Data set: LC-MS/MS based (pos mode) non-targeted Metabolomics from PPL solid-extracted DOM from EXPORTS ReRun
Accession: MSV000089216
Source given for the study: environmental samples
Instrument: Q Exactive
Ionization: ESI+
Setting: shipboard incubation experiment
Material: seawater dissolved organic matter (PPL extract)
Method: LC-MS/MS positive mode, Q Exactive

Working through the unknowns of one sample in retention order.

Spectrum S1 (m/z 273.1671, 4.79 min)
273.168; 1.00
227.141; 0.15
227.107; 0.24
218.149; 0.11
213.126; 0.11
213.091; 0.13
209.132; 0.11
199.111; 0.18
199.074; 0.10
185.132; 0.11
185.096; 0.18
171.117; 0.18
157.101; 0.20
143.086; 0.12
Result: Ion formula C12H26NaO5+; adduct and structure open. This ion alone may not settle the call. Much of the strong signal is not assigned to this ion.

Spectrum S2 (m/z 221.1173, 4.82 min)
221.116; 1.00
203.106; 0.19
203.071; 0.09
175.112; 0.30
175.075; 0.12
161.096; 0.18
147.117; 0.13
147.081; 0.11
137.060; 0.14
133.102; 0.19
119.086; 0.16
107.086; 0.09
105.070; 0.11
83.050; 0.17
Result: Mass differences fit CH2O2 to 175.112, C2H6O to 175.075, C2H4O2 to 161.096, C2H2O3 to 147.117. Low-mass fragments fit 147.117 C11H15+, 147.081 C10H11O+, 133.102 C10H13+, 119.086 C9H11+, 107.086 C8H11+, 105.070 C8H9+, 83.050 C5H7O+.

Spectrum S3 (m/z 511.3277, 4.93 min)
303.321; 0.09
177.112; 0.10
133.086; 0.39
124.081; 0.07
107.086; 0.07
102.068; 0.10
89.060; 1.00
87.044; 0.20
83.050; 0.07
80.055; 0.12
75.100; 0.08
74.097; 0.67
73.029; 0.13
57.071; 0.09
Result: Low-mass fragments fit 133.086 C6H13O3+, 107.086 C8H11+, 89.060 C4H9O2+, 87.044 C4H7O2+, 74.097 C4H12N+, 73.029 C3H5O2+.

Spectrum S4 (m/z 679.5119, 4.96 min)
679.511; 1.00 C36H67N6O6+ (precursor)
661.501; 0.24 C36H65N6O5+ (loss of H2O)
452.359; 0.08
435.333; 0.09
336.228; 0.14 C16H28N6O2+•
326.280; 0.13
228.159; 0.07 C12H22NO3+
226.191; 0.11 C12H24N3O+
210.149; 0.63 C12H20NO2+
209.165; 0.55 C12H21N2O+
182.154; 0.23 C11H20NO+
128.071; 0.08 C6H10NO2+
100.112; 0.71 C6H14N+
83.086; 0.08 C6H11+
Result: [M+H]+ of C36H66N6O6; a weak lead is O=C1CCCCC(=O)NCCCCCCNC(=O)CCCCC(=O)NCCCCCCNC(=O)CCCCC(=O)NCCCCCCN1 or something close to it. Likely class: Lactams. (p = 0.51).
Possible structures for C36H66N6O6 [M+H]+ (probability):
O=C1CCCCC(=O)NCCCCCCNC(=O)CCCCC(=O)NCCCCCCNC(=O)CCCCC(=O)NCCCCCCN1, p=35%
none of these, p=65%

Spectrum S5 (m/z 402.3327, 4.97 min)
356.153; 0.03
329.244; 0.13 C17H33N2O4+ (loss of C4H11N)
321.132; 0.03
311.232; 0.04
247.129; 0.03
245.185; 0.09
229.124; 0.03
228.159; 0.14 C12H22NO3+
227.175; 0.03
204.175; 0.03
132.102; 0.04 C6H14NO2+
114.092; 0.67 C6H12NO+
74.097; 1.00 C4H12N+
57.071; 0.08 C4H9+
Result: Tentative composition C21H44N3O4+. (p = 0.60)

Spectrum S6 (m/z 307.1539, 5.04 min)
307.157; 0.46 C17H23O5+ (precursor)
261.149; 0.38 C16H21O3+ (loss of CH2O2)
243.137; 0.41
215.106; 0.38 C14H15O2+ (loss of C3H8O3)
201.127; 0.40 C14H17O+
187.113; 0.39 C13H15O+
173.096; 0.42 C12H13O+
159.117; 0.42 C12H15+
154.110; 0.93
153.102; 0.39
145.101; 0.54 C11H13+
127.099; 0.67
95.086; 0.74 C7H11+
58.066; 1.00
Result: C17H23O5+; most likely C17H22O5 as [M+H]+. No structure assigned. (p = 0.75).
Possible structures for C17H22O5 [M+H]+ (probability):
Tenulin, CC1CC2OC(=O)C3(C)C2C(OC3(C)O)C2(C)C(=O)C=CC12, p=17%
CC1CCC23C4C(=O)OC2(C1)OC1OC(=O)C4C1(C)C3(C)C, p=4%
CC1CCC2C(=C3CC3)C(=O)OC3OC4(C)CCC1C32OO4, p=3%
none of these, p=76%

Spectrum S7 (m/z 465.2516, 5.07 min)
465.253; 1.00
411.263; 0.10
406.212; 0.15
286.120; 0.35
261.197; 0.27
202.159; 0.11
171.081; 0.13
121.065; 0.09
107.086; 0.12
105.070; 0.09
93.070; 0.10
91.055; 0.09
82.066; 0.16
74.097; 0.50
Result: Low-mass fragments fit 171.081 C12H11O+, 121.065 C8H9O+, 107.086 C8H11+, 105.070 C8H9+, 93.070 C7H9+, 91.055 C7H7+, 82.066 C5H8N+, 74.097 C4H12N+.

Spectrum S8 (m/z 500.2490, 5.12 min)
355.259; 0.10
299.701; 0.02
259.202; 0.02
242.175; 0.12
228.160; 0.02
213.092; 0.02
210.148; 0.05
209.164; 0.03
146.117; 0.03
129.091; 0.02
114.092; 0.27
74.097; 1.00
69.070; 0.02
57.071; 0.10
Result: Low-mass fragments fit 114.092 C6H12NO+, 74.097 C4H12N+.

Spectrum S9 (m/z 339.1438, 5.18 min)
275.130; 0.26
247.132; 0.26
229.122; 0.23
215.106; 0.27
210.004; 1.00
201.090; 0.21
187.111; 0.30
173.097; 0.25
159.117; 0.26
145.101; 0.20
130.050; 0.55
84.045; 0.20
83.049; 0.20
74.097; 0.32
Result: C17H23O7+; most likely C17H22O7 as [M+H]+. No structure assigned.

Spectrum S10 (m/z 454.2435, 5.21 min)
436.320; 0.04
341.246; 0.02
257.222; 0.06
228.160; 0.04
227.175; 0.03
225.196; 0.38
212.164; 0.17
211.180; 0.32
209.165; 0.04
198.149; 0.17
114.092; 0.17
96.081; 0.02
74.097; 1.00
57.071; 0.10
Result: Low-mass fragments fit 114.092 C6H12NO+, 74.097 C4H12N+.

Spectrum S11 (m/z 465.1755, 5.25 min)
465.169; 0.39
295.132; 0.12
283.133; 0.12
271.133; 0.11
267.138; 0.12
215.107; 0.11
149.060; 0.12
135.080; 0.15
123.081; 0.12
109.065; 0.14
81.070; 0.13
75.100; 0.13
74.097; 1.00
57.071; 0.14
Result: Tentative composition C23H29O10+.

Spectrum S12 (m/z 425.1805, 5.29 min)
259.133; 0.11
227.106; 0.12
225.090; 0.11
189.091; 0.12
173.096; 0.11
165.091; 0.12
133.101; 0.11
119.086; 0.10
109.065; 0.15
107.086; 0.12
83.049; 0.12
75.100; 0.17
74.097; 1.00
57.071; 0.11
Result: Tentative composition C21H29O9+. This ion alone may not settle the call.

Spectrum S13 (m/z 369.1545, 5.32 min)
305.138; 0.16
217.122; 0.19 C14H17O2+
187.111; 0.14
175.112; 0.16 C12H15O+
159.117; 0.15 C12H15+
157.101; 0.16 C12H13+
145.101; 0.16 C11H13+
135.080; 0.14 C9H11O+
125.060; 0.15 C7H9O2+
119.085; 0.17 C9H11+
107.086; 0.19 C8H11+
83.049; 0.14 C5H7O+
75.100; 0.16
74.097; 1.00
Result: Tentative composition C18H25O8+. (p = 0.59)

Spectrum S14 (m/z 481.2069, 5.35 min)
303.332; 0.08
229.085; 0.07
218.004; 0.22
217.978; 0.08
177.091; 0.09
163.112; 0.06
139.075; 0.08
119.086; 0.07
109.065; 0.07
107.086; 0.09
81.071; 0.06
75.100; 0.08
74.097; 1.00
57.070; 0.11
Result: Tentative composition C24H33O10+. This ion alone may not settle the call. Much of the strong signal is not assigned to this ion.

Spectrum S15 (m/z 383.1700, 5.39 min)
319.155; 0.20 C18H23O5+ (loss of CH2O2 + H2O)
259.132; 0.21
231.138; 0.17 C15H19O2+
203.106; 0.17
199.111; 0.20
189.091; 0.21 C12H13O2+
175.074; 0.17
173.096; 0.21 C12H13O+
159.117; 0.18 C12H15+
119.086; 0.19 C9H11+
107.085; 0.17 C8H11+
97.065; 0.18 C6H9O+
74.097; 1.00
57.070; 0.21 C4H9+
Result: C19H27O8+; most likely C19H26O8 as [M+H]+. No structure assigned. (p = 0.79).
Possible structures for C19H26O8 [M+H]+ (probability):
Spathulin, C=C1C(=O)OC2C(OC(C)=O)C(C)C3C(O)CC(O)C3(C)C(OC(C)=O)C12, p=29%
CC(=O)OC1CC2C(=O)C1(C)C(OC(C)=O)C1C(CC2(C)O)OC(=O)C1C, p=5%
none of these, p=66%

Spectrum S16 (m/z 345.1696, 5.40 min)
345.171; 1.00 C20H25O5+ (precursor)
327.161; 0.36
309.148; 0.25
299.164; 0.29 C19H23O3+ (loss of CH2O2)
281.154; 0.41 C19H21O2+ (loss of CH2O2 + H2O)
239.145; 0.17 C17H19O+
239.106; 0.16
225.127; 0.21 C16H17O+
211.112; 0.21 C15H15O+
197.132; 0.17 C15H17+
197.096; 0.16 C14H13O+
183.117; 0.16 C14H15+
157.101; 0.22
74.097; 0.58
Result: Ion formula C20H25O5+; adduct and structure open. (p = 1.00)

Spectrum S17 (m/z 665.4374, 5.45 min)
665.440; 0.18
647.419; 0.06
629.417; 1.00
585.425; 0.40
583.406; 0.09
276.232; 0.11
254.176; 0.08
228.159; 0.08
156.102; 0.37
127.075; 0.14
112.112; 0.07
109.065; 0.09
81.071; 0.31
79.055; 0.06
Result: Mass differences fit 2 H2O to 629.417. Low-mass fragments fit 156.102 C8H14NO2+, 127.075 C7H11O2+, 109.065 C7H9O+, 81.071 C6H9+, 79.055 C6H7+.

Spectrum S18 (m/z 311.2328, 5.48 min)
294.206; 0.99 C17H28NO3+ (loss of NH3)
266.211; 0.83 C16H28NO2+ (loss of CH3NO)
247.133; 0.14
218.095; 0.17
184.170; 0.51 C11H22NO+
167.143; 0.35 C11H19O+
149.133; 1.00 C11H17+
121.101; 0.16 C9H13+
107.086; 0.21 C8H11+
100.076; 0.13 C5H10NO+
97.065; 0.15 C6H9O+
93.070; 0.19 C7H9+
81.071; 0.18 C6H9+
67.055; 0.12 C5H7+
Result: Tentative composition C17H31N2O3+. (p = 0.72)

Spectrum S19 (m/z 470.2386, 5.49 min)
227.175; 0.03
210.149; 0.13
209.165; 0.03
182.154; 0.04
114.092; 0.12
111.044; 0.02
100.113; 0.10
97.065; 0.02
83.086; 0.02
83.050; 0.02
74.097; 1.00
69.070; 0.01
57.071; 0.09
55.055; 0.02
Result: Formula candidates: C23H36NO9+ (74% of fragment height). Under C23H36NO9+: peaks explained: 210.149 C12H20NO2+, 57.071 C4H9+.

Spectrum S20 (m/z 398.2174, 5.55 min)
363.184; 0.02
363.139; 0.03
335.148; 0.02
303.328; 0.03
273.150; 0.02
271.134; 0.03
213.090; 0.02
174.100; 0.02
133.101; 0.03
114.091; 0.11 C6H12NO+
74.097; 1.00 C4H12N+
69.034; 0.02
59.050; 0.03
57.071; 0.11 C4H9+
Result: Tentative composition C20H32NO7+. (p = 0.61)

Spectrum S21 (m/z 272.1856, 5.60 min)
226.127; 0.07
218.113; 0.11
218.088; 0.30
212.164; 0.08 C12H22NO2+ (loss of C2H4O2)
111.044; 0.14 C6H7O2+
107.086; 0.08 C8H11+
100.076; 0.08 C5H10NO+
98.097; 1.00 C6H12N+
81.070; 0.12 C6H9+
74.076; 0.05
Result: C14H26NO4+; most likely C14H25NO4 as [M+H]+. No structure assigned. (p = 0.87)

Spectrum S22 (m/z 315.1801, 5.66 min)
297.148; 0.12
269.153; 0.18
255.138; 0.11
213.127; 0.09 C15H17O+
199.112; 0.10 C14H15O+
181.101; 0.08 C14H13+
171.117; 0.09 C13H15+
165.091; 0.18 C10H13O2+
157.101; 0.10 C12H13+
147.080; 0.10 C10H11O+
121.065; 1.00 C8H9O+
93.070; 0.25 C7H9+
91.054; 0.10 C7H7+
89.060; 0.51 C4H9O2+
Result: Tentatively 2-[2-[2-[2-(2-phenoxyethoxy)ethoxy]ethoxy]ethoxy]ethanol, OCCOCCOCCOCCOCCOc1ccccc1 (C16H26O6, [M+H]+). Likely class: Phenol ethers. (p = 0.70).
Possible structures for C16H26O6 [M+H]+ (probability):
2-[2-[2-[2-(2-phenoxyethoxy)ethoxy]ethoxy]ethoxy]ethanol, OCCOCCOCCOCCOCCOc1ccccc1, p=70%
none of these, p=30%

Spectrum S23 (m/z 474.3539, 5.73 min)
401.264; 0.20
369.238; 0.27
337.213; 0.07
259.202; 0.11 C13H27N2O3+
242.175; 0.53 C13H24NO3+
228.160; 0.08 C12H22NO3+
210.149; 0.51 C12H20NO2+
182.154; 0.10 C11H20NO+
146.118; 0.06 C7H16NO2+
114.092; 0.39 C6H12NO+
111.045; 0.07 C6H7O2+
100.112; 0.16 C6H14N+
74.097; 1.00 C4H12N+
57.071; 0.11 C4H9+
Result: Tentative composition C24H48N3O6+. A better scan would help confirm this. (p = 0.69)

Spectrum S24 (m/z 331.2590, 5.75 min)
313.249; 0.03
295.238; 0.04
285.149; 0.03
277.226; 0.03
158.082; 0.02
157.098; 0.02
141.066; 0.03
133.097; 0.04
116.071; 0.13 C5H10NO2+
115.087; 1.00 C5H11N2O+
97.102; 0.02
83.086; 0.04
71.050; 0.02
70.066; 0.42 C4H8N+
Result: [M+H]+ of C17H34N2O4; a weak lead is 3-hydroxylauroyl ornithine, CCCCCCCCCC(O)CC(=O)NC(CCCN)C(=O)O or something close to it. (p = 0.58).
Possible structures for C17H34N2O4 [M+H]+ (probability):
3-hydroxylauroyl ornithine, CCCCCCCCCC(O)CC(=O)NC(CCCN)C(=O)O, p=58%
none of these, p=42%

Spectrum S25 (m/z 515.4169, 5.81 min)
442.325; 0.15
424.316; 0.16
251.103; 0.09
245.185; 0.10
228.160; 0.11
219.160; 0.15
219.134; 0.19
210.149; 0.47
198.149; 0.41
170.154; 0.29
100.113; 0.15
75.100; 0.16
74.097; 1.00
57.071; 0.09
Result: Low-mass fragments fit 170.154 C10H20NO+, 100.113 C6H14N+, 74.097 C4H12N+.

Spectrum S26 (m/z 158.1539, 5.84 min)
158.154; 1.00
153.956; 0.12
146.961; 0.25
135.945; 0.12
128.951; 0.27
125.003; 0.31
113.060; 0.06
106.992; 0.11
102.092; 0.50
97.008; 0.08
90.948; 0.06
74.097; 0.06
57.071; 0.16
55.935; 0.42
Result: C9H20NO+; most likely C9H19NO as [M+H]+. No structure assigned.

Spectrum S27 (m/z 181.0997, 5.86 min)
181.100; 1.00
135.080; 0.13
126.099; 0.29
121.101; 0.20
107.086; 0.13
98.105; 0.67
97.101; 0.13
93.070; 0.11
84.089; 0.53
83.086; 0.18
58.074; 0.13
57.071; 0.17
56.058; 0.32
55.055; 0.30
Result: Low-mass fragments fit 107.086 C8H11+, 93.070 C7H9+, 83.086 C6H11+.

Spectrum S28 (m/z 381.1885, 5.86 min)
381.189; 1.00 C18H30NaO7+ (precursor)
218.151; 0.17
199.112; 0.09 C14H15O+
189.091; 0.09 C12H13O2+
187.112; 0.11 C13H15O+
173.097; 0.09 C12H13O+
163.076; 0.09 C10H11O2+
157.101; 0.10 C12H13+
145.101; 0.10 C11H13+
135.081; 0.10 C9H11O+
133.102; 0.11 C10H13+
107.086; 0.09 C8H11+
83.050; 0.10 C5H7O+
74.097; 0.48
Result: C18H30NaO7+; most likely C18H30O7 as [M+Na]+. No structure assigned. This ion alone may not settle the call. (p = 0.79)

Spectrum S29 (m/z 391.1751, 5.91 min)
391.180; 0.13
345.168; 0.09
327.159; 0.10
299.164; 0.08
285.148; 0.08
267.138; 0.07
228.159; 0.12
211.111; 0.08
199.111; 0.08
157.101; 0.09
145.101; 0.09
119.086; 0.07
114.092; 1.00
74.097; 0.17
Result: Ion formula C21H27O7+; adduct and structure open. A better scan would help confirm this. Much of the strong signal is not assigned to this ion.
